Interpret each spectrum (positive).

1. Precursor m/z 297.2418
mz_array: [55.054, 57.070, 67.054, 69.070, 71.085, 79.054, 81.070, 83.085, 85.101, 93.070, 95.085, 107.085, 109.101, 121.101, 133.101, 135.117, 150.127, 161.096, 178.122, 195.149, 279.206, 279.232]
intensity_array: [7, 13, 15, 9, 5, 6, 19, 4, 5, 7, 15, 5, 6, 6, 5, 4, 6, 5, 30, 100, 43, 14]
The ion is C18H33O3+. Some main peaks are unassigned, so the spectrum may be mixed. Retention time: 2.7 min.

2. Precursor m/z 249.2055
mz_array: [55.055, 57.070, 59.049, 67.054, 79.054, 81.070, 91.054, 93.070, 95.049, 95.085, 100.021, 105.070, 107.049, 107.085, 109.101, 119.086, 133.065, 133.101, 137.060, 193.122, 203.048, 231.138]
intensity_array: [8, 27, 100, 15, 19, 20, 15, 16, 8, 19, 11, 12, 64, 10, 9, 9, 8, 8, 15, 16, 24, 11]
Ion C13H29O4+, likely [M+H]+ of C13H28O4; structure open. Likely class: Organooxygen compounds. This scan alone may not settle the call. (p = 0.93). Retention time: 2.7 min.
Peaks:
- 133.101 C10H13+
- 119.086 C9H11+
- 109.101 C8H13+
- 107.085 C8H11+
- 105.070 C8H9+
- 95.085 C7H11+
- 95.049 C6H7O+
- 93.070 C7H9+
- 91.054 C7H7+
- 81.070 C6H9+
- 79.054 C6H7+
- 67.054 C5H7+
- 59.049 C3H7O+
- 57.070 C4H9+
- 55.055 C4H7+
Possible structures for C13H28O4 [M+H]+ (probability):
- 2-[2-(2-butoxypropoxy)propoxy]propan-1-ol, CCCCOC(C)COC(C)COC(C)CO 0.05
- 3-[3-(3-butoxypropoxy)propoxy]propan-1-ol, CCCCOCCCOCCCOCCCO 0.05
- none of these 0.90

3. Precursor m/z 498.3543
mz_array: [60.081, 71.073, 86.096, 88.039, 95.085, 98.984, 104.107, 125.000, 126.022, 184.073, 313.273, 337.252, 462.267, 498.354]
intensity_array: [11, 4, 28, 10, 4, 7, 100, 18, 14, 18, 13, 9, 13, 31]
Ion C24H53NO7P+, likely [M+H]+ of C24H52NO7P; structure open. Likely class: Glycerophospholipids. (p = 0.90). Retention time: 2.9 min.
Peaks:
- 498.354 C24H53NO7P+ precursor
- 313.273 C19H37O3+
- 184.073 C5H15NO4P+
- 125.000 C2H6O4P+
- 104.107 C5H14NO+
- 98.984 H4O4P+
- 95.085 C7H11+
- 88.039 C3H6NO2+
- 86.096 C5H12N+
- 60.081 C3H10N+
Possible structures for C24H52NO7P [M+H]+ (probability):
- 1-O-(1-hydroxyhexadecyl)-glycero-3-phosphocholine, CCCCCCCCCCCCCCCC(O)OCC(O)COP(=O)([O-])OCC[N+](C)(C)C 0.30
- CCCCCCCCCCCCCCC(O)COCC(O)COP(=O)([O-])OCC[N+](C)(C)C (in silico) 0.03
- none of these 0.67

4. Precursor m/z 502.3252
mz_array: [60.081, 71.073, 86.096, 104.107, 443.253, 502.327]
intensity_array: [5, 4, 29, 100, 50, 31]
Ion C24H50NNaO6P+, likely [M+Na]+ of C24H50NO6P; structure open. Likely class: Glycerophospholipids. (p = 0.99). Retention time: 3.0 min.
Peaks:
- 502.327 C24H50NNaO6P+ precursor
- 443.253 C21H41NaO6P+ loss of C3H9N
- 104.107 C5H14NO+
- 86.096 C5H12N+
- 60.081 C3H10N+

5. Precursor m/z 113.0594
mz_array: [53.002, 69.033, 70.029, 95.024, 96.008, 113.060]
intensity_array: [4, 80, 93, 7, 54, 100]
The ion is C6H9O2+. Retention time: 3.0 min.

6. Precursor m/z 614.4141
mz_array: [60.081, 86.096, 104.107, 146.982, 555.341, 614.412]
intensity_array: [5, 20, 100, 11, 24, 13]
Tentatively the lipid LPC 23:1 (C31H62NO7P, [M+Na]+). (p = 0.52). Retention time: 3.3 min.
Peaks:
- 614.412 C31H62NNaO7P+ precursor
- 555.341 C28H53NaO7P+ loss of C3H9N
- 146.982 C2H5NaO4P+
- 104.107 C5H14NO+
- 86.096 C5H12N+
- 60.081 C3H10N+

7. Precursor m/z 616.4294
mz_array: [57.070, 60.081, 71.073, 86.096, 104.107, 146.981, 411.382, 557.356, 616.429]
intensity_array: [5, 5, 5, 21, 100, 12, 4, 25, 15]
Ion C31H64NNaO7P+, likely [M+Na]+ of C31H64NO7P; structure open. Likely class: Glycerophospholipids. (p = 0.89). Retention time: 3.4 min.
Peaks:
- 616.429 C31H64NNaO7P+ precursor
- 557.356 C28H55NaO7P+ loss of C3H9N
- 411.382 C26H51O3+
- 146.981 C2H5NaO4P+
- 104.107 C5H14NO+
- 86.096 C5H12N+
- 60.081 C3H10N+
- 57.070 C4H9+

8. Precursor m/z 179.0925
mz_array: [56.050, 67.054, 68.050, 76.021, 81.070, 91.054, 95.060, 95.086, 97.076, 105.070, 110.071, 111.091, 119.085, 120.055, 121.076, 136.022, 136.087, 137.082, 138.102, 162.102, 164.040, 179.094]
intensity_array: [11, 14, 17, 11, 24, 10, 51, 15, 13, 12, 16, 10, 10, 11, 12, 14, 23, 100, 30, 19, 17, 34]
Tentative composition C8H11N4O+. (p = 0.53). Retention time: 3.7 min.
Peaks:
- 179.094 C8H11N4O+ precursor
- 137.082 C6H9N4+ loss of C2H2O
- 136.087 C7H10N3+ loss of HNCO
- 121.076 C7H9N2+ loss of CH2N2O
- 120.055 C6H6N3+ loss of C2H5NO
- 111.091 C6H11N2+ loss of C2N2O
- 110.071 C5H8N3+ loss of C3H3NO
- 97.076 C5H9N2+ loss of C3H2N2O
- 95.060 C5H7N2+ loss of C3H4N2O
- 81.070 C6H9+ loss of C2H2N4O
- 68.050 C4H6N+
- 67.054 C5H7+
- 56.050 C3H6N+

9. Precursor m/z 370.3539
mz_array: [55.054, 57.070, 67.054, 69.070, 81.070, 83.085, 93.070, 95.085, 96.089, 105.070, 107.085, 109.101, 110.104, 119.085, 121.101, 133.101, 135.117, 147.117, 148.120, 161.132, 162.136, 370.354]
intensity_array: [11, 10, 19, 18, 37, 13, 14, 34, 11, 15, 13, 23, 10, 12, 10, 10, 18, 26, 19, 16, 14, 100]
The ion is C27H45+. Likely class: Steroids and steroid derivatives. What was isolated is the M+1 isotope of that ion. (p = 0.98). Retention time: 3.7 min.

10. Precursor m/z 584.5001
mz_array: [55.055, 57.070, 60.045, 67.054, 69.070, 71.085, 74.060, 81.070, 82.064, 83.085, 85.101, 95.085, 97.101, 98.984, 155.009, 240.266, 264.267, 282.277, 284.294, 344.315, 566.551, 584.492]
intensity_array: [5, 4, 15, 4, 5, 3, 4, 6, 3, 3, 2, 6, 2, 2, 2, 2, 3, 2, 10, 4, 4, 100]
Low-mass fragments fit 97.101 C7H13+, 95.085 C7H11+, 85.101 C6H13+, 83.085 C6H11+, 82.064 C5H8N+, 81.070 C6H9+, 74.060 C3H8NO+, 71.085 C5H11+, 69.070 C5H9+, 67.054 C5H7+, 60.045 C2H6NO+, 57.070 C4H9+, 55.055 C4H7+. No confident formula. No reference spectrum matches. Retention time: 3.9 min.

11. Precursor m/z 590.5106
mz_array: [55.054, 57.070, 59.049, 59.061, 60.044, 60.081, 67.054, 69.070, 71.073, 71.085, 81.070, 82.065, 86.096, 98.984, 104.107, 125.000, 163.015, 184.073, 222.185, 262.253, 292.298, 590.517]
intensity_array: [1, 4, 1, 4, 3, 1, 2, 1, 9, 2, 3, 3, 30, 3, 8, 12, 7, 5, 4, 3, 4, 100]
Low-mass fragments fit 104.107 C5H14NO+, 86.096 C5H12N+, 82.065 C5H8N+, 81.070 C6H9+, 71.085 C5H11+, 67.054 C5H7+, 60.044 C2H6NO+, 59.061 C2H7N2+, 57.070 C4H9+. Commonly read as 104.107 (choline), though other structures fit. No confident formula. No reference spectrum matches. Retention time: 3.9 min.

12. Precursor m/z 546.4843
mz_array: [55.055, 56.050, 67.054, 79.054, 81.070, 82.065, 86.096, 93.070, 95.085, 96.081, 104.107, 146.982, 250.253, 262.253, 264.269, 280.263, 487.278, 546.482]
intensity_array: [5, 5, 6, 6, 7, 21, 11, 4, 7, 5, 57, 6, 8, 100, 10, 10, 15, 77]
Low-mass fragments fit 104.107 C5H14NO+, 96.081 C6H10N+, 95.085 C7H11+, 86.096 C5H12N+, 82.065 C5H8N+, 81.070 C6H9+, 79.054 C6H7+, 67.054 C5H7+, 56.050 C3H6N+. Commonly read as 104.107 (choline), though other structures fit. No confident formula. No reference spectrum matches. Retention time: 3.9 min.

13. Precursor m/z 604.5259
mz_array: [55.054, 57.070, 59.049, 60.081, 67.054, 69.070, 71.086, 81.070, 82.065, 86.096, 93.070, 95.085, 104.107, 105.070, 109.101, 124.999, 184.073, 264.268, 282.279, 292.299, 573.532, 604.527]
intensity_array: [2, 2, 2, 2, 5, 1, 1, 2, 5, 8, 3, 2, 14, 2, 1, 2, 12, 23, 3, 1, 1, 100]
Low-mass fragments fit 109.101 C8H13+, 105.070 C8H9+, 104.107 C5H14NO+, 95.085 C7H11+, 93.070 C7H9+, 86.096 C5H12N+, 82.065 C5H8N+, 81.070 C6H9+, 71.086 C5H11+, 69.070 C5H9+, 67.054 C5H7+, 60.081 C3H10N+, 59.049 C3H7O+, 57.070 C4H9+, 55.054 C4H7+. Commonly read as 104.107 (choline), though other structures fit. No confident formula. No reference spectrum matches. Retention time: 4.0 min.

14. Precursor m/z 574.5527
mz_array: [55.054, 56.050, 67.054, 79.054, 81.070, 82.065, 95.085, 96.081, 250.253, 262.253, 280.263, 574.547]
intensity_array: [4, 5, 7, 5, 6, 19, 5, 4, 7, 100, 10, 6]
Probably Cer 38:2;O2, C38H73NO3, as [M+H-H2O]+. (p = 0.73). Retention time: 4.3 min.
Peaks:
- 280.263 C18H34NO+
- 262.253 C18H32N+
- 250.253 C17H32N+
- 96.081 C6H10N+
- 95.085 C7H11+
- 82.065 C5H8N+
- 81.070 C6H9+
- 79.054 C6H7+
- 67.054 C5H7+
- 56.050 C3H6N+
- 55.054 C4H7+

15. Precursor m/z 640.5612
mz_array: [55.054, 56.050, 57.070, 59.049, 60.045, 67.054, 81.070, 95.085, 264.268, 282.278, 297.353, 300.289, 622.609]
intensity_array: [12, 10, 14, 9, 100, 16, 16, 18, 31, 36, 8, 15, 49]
Tentatively the lipid Cer 40:3;O2 (C40H75NO3, [M+Na]+). This ion alone may not settle the call. (p = 0.68). Retention time: 4.4 min.
Peaks:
- 300.289 C18H38NO2+
- 282.278 C18H36NO+
- 264.268 C18H34N+
- 95.085 C7H11+
- 81.070 C6H9+
- 67.054 C5H7+
- 60.045 C2H6NO+
- 59.049 C3H7O+
- 57.070 C4H9+
- 56.050 C3H6N+
- 55.054 C4H7+

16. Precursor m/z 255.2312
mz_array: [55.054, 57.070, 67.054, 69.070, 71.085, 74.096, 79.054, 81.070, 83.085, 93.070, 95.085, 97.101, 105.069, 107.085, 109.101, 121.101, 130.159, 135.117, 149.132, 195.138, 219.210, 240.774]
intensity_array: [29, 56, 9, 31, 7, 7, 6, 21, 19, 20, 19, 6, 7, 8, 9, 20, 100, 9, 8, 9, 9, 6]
The ion is C16H31O2+. Likely class: Fatty Acyls. (p = 1.00). Retention time: 4.4 min.
Peaks:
- 219.210 C16H27+ loss of 2 H2O
- 135.117 C10H15+
- 121.101 C9H13+
- 109.101 C8H13+
- 107.085 C8H11+
- 105.069 C8H9+
- 97.101 C7H13+
- 95.085 C7H11+
- 93.070 C7H9+
- 83.085 C6H11+
- 81.070 C6H9+
- 79.054 C6H7+
- 71.085 C5H11+
- 69.070 C5H9+
- 67.054 C5H7+
- 57.070 C4H9+
- 55.054 C4H7+

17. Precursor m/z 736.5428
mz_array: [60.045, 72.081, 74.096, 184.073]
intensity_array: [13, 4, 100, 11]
Low-mass fragments fit 74.096 C4H12N+, 60.045 C2H6NO+. No confident formula. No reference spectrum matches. Retention time: 4.7 min.

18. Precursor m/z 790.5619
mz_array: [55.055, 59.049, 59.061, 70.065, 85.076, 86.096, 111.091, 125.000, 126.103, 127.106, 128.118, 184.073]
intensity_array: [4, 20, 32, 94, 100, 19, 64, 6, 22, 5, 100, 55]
Low-mass fragments fit 128.118 C6H14N3+, 126.103 C6H12N3+, 111.091 C6H11N2+, 86.096 C5H12N+, 85.076 C4H9N2+, 70.065 C4H8N+, 59.061 C2H7N2+, 59.049 C3H7O+. Commonly read as 70.065 (proline immonium), though other structures fit. No confident formula. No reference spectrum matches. Retention time: 4.7 min.

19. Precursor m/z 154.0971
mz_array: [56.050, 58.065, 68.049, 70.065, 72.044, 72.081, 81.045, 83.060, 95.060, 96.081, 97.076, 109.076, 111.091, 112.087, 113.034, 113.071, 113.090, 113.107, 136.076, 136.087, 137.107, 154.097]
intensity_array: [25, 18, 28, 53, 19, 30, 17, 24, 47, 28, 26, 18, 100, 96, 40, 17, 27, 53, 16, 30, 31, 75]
Ion C7H12N3O+, likely [M+H]+ of C7H11N3O; structure open. (p = 0.87). Retention time: 4.8 min.
Peaks:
- 154.097 C7H12N3O+ precursor
- 136.087 C7H10N3+ loss of H2O
- 113.071 C5H9N2O+ loss of C2H3N
- 112.087 C5H10N3+ loss of C2H2O
- 111.091 C6H11N2+ loss of HNCO
- 109.076 C6H9N2+ loss of CH3NO
- 97.076 C5H9N2+ loss of C2H3NO
- 96.081 C6H10N+ loss of CH2N2O
- 95.060 C5H7N2+ loss of C2H5NO
- 83.060 C4H7N2+ loss of C3H5NO
- 81.045 C4H5N2+ loss of C3H7NO
- 72.081 C4H10N+ loss of C3H2N2O
- 72.044 C3H6NO+ loss of C4H6N2
- 70.065 C4H8N+ loss of C3H4N2O
- 68.049 C4H6N+ loss of C3H6N2O
- 58.065 C3H8N+ loss of C4H4N2O
- 56.050 C3H6N+ loss of C4H6N2O
Possible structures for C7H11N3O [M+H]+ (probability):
- N-Acetylhistamine, CC(=O)NCCc1c[nH]cn1 0.37
- none of these 0.63

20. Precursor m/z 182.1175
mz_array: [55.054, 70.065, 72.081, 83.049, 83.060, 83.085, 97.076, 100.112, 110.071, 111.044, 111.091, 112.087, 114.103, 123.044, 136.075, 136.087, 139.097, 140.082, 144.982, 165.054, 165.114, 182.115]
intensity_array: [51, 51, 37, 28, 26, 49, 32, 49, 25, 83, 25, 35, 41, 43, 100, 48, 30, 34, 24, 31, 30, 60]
Mass differences fit C2H6O to 136.075, C3H9N to 123.044. Formula candidates: C10H16NO2+, score 0.60. If right, neutral C10H15NO2, [M+H]+. If C10H16NO2+: assigned ions: 136.075 C8H10NO+, 123.044 C7H7O2+, 111.044 C6H7O2+, 100.112 C6H14N+, 83.085 C6H11+, 83.049 C5H7O+, 72.081 C4H10N+, 70.065 C4H8N+, 55.054 C4H7+. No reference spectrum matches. Retention time: 4.9 min.

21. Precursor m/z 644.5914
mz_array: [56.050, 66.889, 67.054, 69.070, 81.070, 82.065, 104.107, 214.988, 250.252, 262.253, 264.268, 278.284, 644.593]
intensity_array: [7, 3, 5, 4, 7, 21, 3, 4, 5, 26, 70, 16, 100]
Tentatively the lipid Cer 40:1;O2 (C40H79NO3, [M+Na]+). (p = 0.53). Retention time: 5.2 min.
Peaks:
- 644.593 C40H79NNaO3+ precursor
- 278.284 C19H36N+
- 264.268 C18H34N+
- 262.253 C18H32N+
- 250.252 C17H32N+
- 104.107 C5H14NO+
- 82.065 C5H8N+
- 81.070 C6H9+
- 69.070 C5H9+
- 67.054 C5H7+
- 56.050 C3H6N+

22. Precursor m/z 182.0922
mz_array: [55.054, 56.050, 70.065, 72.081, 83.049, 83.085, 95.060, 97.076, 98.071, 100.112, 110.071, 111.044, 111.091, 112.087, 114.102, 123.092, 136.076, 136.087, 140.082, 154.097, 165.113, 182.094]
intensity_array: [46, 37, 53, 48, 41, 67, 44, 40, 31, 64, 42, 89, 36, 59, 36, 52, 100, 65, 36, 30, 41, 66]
Tentative composition C8H12N3O2+. (p = 0.69). Retention time: 5.3 min.
Peaks:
- 154.097 C7H12N3O+ loss of CO
- 140.082 C6H10N3O+ loss of C2H2O
- 136.087 C7H10N3+ loss of CH2O2
- 123.092 C7H11N2+ loss of CHNO2
- 112.087 C5H10N3+ loss of C3H2O2
- 111.091 C6H11N2+ loss of C2HNO2
- 111.044 C6H7O2+ loss of C2H5N3
- 110.071 C5H8N3+ loss of C3H4O2
- 98.071 C4H8N3+ loss of C4H4O2
- 97.076 C5H9N2+ loss of C3H3NO2
- 95.060 C5H7N2+ loss of C3H5NO2
- 83.085 C6H11+ loss of C2HN3O2
- 83.049 C5H7O+ loss of C3H5N3O
- 72.081 C4H10N+
- 70.065 C4H8N+
- 56.050 C3H6N+
- 55.054 C4H7+
Possible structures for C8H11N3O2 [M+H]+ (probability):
- CC(=O)C(=O)NCCc1cnc[nH]1 (in silico) 0.11
- none of these 0.89

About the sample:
Species: Mus musculus
Acquired on: Q Exactive
Study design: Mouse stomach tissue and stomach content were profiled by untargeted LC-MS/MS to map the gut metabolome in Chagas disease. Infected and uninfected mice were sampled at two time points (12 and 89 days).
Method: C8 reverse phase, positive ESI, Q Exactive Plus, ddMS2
Health: Chagas disease (infected)
Stomach position: middle
Time: 12 days
Material: stomach tissue
Dataset: Mice GIMap Stomach Positive
Repository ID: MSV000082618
